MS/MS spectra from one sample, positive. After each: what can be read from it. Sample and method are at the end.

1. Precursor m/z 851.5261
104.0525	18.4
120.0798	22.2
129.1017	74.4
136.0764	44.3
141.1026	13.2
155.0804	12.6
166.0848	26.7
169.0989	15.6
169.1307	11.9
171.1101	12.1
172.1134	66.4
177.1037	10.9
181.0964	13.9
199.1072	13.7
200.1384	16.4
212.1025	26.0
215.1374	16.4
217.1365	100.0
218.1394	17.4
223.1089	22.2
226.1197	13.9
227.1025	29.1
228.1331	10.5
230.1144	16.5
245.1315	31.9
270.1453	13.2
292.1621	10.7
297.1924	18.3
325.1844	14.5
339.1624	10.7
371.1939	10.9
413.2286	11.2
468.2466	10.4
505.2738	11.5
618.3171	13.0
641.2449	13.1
Fragments with one fitting formula: 141.1026 C7H13N2O+, 136.0764 C8H10NO+. Often a marker: 136.0764 (tyrosine immonium); isomers are possible. Retention 5.4 min.

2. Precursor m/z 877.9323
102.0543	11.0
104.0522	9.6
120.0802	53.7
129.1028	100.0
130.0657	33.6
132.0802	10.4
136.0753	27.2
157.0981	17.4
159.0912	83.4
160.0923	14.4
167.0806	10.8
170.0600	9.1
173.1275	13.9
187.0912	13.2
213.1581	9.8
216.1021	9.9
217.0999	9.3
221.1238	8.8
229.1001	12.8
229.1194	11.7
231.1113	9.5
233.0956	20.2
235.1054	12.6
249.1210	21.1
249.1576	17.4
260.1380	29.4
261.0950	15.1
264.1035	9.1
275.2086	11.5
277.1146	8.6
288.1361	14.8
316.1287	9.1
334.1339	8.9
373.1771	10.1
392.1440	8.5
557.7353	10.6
Fragments with one fitting formula: 132.0802 C9H10N+, 130.0657 C9H8N+, 129.1028 C6H13N2O+, 120.0802 C8H10N+, 102.0543 C4H8NO2+. Often a marker: 130.0657 (indole methylene), 120.0802 (phenylalanine immonium); isomers are possible. Retention 6.0 min.

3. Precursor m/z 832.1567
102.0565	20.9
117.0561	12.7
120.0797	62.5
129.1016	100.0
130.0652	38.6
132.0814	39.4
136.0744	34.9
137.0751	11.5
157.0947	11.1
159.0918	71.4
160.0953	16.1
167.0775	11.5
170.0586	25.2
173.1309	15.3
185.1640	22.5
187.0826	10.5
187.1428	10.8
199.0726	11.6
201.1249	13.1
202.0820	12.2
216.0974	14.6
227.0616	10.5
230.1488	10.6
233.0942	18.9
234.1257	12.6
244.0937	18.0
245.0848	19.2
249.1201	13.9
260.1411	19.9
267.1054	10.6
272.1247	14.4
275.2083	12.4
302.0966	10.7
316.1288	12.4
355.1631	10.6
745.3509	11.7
Fragments with one fitting formula: 132.0814 C9H10N+, 130.0652 C9H8N+. Often a marker: 130.0652 (indole methylene); isomers are possible. Retention 6.0 min.

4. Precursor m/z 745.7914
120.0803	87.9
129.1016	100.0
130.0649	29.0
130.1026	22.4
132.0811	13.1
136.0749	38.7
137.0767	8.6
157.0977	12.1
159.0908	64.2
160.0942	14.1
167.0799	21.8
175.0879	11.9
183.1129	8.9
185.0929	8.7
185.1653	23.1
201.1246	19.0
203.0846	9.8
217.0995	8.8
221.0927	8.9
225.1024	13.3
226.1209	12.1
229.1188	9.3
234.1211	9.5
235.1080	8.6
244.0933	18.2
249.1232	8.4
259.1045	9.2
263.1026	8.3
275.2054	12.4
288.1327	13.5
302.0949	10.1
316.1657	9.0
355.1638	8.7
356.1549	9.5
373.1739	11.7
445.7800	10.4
Tentative formulas, best first: C50H101N2O+ (score 0.21, explains 56%). Fragments with one fitting formula: 132.0811 C9H10N+, 130.0649 C9H8N+, 120.0803 C8H10N+. Often a marker: 130.0649 (indole methylene), 120.0803 (phenylalanine immonium); isomers are possible. Retention 6.1 min.

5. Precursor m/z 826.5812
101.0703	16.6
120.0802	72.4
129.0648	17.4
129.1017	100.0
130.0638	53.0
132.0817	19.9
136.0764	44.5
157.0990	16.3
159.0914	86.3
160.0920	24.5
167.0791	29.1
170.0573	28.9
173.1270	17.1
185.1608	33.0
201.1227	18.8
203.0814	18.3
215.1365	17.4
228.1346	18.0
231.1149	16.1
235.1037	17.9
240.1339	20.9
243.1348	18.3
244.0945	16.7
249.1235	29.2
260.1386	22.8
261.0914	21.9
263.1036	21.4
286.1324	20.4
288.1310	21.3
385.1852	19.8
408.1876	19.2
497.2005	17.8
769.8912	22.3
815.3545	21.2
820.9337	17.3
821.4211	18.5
Fragments with one fitting formula: 136.0764 C8H10NO+, 120.0802 C8H10N+, 101.0703 C4H9N2O+. Often a marker: 136.0764 (tyrosine immonium), 120.0802 (phenylalanine immonium); isomers are possible. Retention 6.1 min.

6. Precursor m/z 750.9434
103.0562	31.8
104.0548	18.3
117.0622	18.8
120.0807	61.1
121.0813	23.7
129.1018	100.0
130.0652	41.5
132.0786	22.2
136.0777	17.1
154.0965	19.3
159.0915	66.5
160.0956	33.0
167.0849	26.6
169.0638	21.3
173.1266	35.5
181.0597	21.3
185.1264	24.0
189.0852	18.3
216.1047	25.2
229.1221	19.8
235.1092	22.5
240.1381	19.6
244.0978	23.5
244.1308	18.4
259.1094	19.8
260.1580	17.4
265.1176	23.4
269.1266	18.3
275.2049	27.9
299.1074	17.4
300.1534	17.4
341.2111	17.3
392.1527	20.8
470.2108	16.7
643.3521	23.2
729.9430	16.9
Fragments with one fitting formula: 130.0652 C9H8N+, 120.0807 C8H10N+. Often a marker: 130.0652 (indole methylene), 120.0807 (phenylalanine immonium); isomers are possible. Retention 6.1 min.

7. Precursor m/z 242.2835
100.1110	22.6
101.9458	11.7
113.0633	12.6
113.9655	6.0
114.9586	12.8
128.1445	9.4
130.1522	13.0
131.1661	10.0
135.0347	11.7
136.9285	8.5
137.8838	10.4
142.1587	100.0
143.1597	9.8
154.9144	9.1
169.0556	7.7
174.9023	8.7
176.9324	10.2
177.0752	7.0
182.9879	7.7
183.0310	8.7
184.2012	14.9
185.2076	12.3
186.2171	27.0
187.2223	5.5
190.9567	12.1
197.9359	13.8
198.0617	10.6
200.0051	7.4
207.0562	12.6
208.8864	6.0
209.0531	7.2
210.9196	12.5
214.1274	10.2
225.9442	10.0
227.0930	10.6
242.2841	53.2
Tentatively Tetrabutylammonium, CCCC[N+](CCCC)(CCCC)CCCC (C16H36N, [M]+). Some main peaks are unassigned, so the spectrum may be mixed. Retention 6.2 min.

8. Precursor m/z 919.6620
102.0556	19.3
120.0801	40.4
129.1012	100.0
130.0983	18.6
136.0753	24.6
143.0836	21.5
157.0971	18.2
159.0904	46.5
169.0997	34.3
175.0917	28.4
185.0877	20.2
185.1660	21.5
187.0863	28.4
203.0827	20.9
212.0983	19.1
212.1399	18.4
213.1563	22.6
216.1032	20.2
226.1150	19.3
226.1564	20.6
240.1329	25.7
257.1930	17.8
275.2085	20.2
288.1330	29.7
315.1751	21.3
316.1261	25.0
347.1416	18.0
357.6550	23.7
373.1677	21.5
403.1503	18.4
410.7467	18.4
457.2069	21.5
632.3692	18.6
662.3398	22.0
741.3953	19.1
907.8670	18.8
Fragments with one fitting formula: 120.0801 C8H10N+, 102.0556 C4H8NO2+. Often a marker: 120.0801 (phenylalanine immonium); isomers are possible. Retention 6.2 min.

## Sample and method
Source: Homo sapiens
Acquired on: maXis
Material: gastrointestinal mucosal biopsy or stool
Method: aqueous extract, maXis
Title: Human dataset
Keywords: Human, Gastrointestinal tract
Accession: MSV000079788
